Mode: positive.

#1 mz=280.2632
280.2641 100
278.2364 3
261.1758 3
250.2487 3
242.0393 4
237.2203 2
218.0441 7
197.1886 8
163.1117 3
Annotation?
Ion formula C18H34NO+; adduct and structure open. Retention 294 s.

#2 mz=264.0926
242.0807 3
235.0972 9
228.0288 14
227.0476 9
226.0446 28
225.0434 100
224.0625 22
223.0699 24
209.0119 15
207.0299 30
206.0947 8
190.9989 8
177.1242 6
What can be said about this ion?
Reads as siloxane background ion. This scan alone may not settle the call. Retention 296 s.

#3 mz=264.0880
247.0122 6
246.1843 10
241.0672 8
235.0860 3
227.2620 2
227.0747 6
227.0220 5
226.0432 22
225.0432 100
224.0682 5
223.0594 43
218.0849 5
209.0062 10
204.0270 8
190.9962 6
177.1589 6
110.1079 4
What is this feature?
Reads as siloxane background ion. Retention 296 s.

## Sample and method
Organism: Homo sapiens
MS platform: maXis
Study design: Skin swabs from people with psoriasis and healthy volunteers were sampled at several body sites (leg, arm, back, hand) to map skin molecules. The design compares psoriasis with healthy skin and includes swab blanks, buffer blanks and QC mixes.
Preparation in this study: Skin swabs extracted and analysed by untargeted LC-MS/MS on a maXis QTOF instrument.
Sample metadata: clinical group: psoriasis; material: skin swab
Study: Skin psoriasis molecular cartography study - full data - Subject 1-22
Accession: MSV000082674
